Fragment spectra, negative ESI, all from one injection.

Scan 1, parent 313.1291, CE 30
MZ=59.0139|INT=100 C2H3O2-
MZ=87.0088|INT=27 C3H3O3-
MZ=91.0222|INT=41
MZ=100.9347|INT=20
MZ=152.8218|INT=21
MZ=168.1043|INT=20
MZ=313.1277|INT=24 C15H21O7- (precursor)
What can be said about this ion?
Tentative composition C15H21O7-. A better scan would help confirm this. The spectrum may be mixed. It comes off at 5.2 min.

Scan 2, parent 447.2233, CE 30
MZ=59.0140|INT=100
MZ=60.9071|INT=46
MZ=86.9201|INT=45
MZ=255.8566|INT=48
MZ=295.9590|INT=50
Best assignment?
The ion is C21H35O10-. A better scan would help confirm this. Some main peaks are unassigned, so the spectrum may be mixed. It comes off at 5.2 min.

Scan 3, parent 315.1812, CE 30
MZ=59.0138|INT=100 C2H3O2-
MZ=85.0905|INT=16
MZ=87.0089|INT=35 C3H3O3-
MZ=120.9275|INT=13
MZ=274.7867|INT=13
MZ=315.1843|INT=35 C16H27O6- (precursor)
What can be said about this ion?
Tentative composition C16H27O6-. The spectrum may be mixed. It comes off at 5.2 min.

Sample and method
Sample origin: Caenorhabditis elegans
Instrument: Thermo Orbitrap ID-X Tribrid
Preparation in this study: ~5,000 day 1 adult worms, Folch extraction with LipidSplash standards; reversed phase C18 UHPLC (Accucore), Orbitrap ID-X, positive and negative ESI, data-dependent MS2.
Medium: NGM plates with OP50, 51 mM NaCl
Material: whole worms (day 1 adults)
Time: day 1 adult
Genotype: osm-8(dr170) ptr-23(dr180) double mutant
Method: negative mode lipidomics, C18
Dataset: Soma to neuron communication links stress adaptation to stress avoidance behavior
